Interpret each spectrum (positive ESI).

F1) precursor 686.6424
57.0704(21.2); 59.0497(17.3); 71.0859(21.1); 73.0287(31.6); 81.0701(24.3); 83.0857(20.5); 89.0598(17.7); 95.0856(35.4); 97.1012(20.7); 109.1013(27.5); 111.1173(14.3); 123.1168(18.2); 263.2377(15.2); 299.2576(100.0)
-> C45H84NO3+; most likely C45H80O3 as [M+NH4]+. No structure assigned. Confidence 0.75. Eluted at 7.3 min.
Peak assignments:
57.0704 C4H9+
59.0497 C3H7O+
71.0859 C5H11+
73.0287 C3H5O2+
81.0701 C6H9+
83.0857 C6H11+
95.0856 C7H11+
97.1012 C7H13+
109.1013 C8H13+
111.1173 C8H15+
123.1168 C9H15+
263.2377 C18H31O+
299.2576 C18H35O3+

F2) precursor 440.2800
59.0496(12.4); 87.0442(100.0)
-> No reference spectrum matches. Formula candidates: C27H38NO4+ (100% of fragment height). If right, neutral C27H37NO4, [M+H]+. Assuming C27H38NO4+: peaks explained: 87.0442 C4H7O2+, 59.0496 C3H7O+. Eluted at 7.6 min.

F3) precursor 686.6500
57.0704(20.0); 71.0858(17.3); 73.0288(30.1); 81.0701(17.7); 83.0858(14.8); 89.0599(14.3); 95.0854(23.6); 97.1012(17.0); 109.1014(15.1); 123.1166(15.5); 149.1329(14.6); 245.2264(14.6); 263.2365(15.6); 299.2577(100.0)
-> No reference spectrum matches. No formula scored well. Low-mass fragments fit 149.1329 C11H17+, 123.1166 C9H15+, 109.1014 C8H13+, 97.1012 C7H13+, 95.0854 C7H11+, 89.0599 C4H9O2+, 83.0858 C6H11+, 81.0701 C6H9+, 73.0288 C3H5O2+, 71.0858 C5H11+, 57.0704 C4H9+. Eluted at 7.6 min.

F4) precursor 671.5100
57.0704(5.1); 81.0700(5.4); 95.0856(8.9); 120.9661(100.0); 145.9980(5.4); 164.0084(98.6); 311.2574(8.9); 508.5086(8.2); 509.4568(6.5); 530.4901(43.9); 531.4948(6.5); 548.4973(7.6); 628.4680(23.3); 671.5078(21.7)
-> Tentative composition C35H73N2NaO6P+. Confidence 0.79. Eluted at 7.7 min.
Peak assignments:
57.0704 C4H9+
81.0700 C6H9+
95.0856 C7H11+
145.9980 C2H6NNaO3P+
164.0084 C2H8NNaO4P+
508.5086 C33H66NO2+
530.4901 C33H65NNaO2+
628.4680 C33H68NNaO6P+ loss of C2H5N
671.5078 precursor

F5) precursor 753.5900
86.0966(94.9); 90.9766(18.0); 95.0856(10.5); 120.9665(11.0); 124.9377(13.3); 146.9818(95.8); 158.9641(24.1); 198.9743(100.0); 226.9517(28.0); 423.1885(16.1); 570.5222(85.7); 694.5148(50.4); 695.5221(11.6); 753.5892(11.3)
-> The ion is C41H83N2NaO6P+. Likely class: Sphingolipids. Confidence 0.99. Eluted at 7.7 min.
Peak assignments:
86.0966 C5H12N+
95.0856 C7H11+
146.9818 C2H5NaO4P+
694.5148 C38H74NNaO6P+ loss of C3H9N
753.5892 precursor

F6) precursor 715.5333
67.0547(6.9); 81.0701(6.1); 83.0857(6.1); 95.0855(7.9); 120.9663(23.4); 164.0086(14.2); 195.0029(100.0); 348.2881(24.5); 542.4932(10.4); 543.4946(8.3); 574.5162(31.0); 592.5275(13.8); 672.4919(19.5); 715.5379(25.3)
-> C37H77N2NaO7P+; most likely C37H77N2O7P as [M+Na]+. No structure assigned. Likely class: Organic phosphoric acids and derivatives. This scan alone may not settle the call. Confidence 0.82. Eluted at 7.7 min.
Peak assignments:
67.0547 C5H7+
81.0701 C6H9+
83.0857 C6H11+
95.0855 C7H11+
164.0086 C2H8NNaO4P+
574.5162 C35H69NNaO3+
592.5275 C35H71NNaO4+
672.4919 C35H72NNaO7P+ loss of C2H5N
715.5379 precursor

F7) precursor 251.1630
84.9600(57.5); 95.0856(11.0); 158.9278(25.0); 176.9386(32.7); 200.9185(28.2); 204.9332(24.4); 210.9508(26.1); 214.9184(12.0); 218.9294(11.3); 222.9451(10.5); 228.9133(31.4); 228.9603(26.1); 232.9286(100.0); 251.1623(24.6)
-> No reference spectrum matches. No formula scored well. Low-mass fragments fit 95.0856 C7H11+. Eluted at 8.3 min.

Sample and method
Sample origin: Homo sapiens
Acquired on: Q Exactive
Run details: clinical group: healthy; method: C18 positive ESI, Q Exactive; extract: ethanol-water (9:1); material: vagina
Dataset: Amerindians UrbanizationGradient
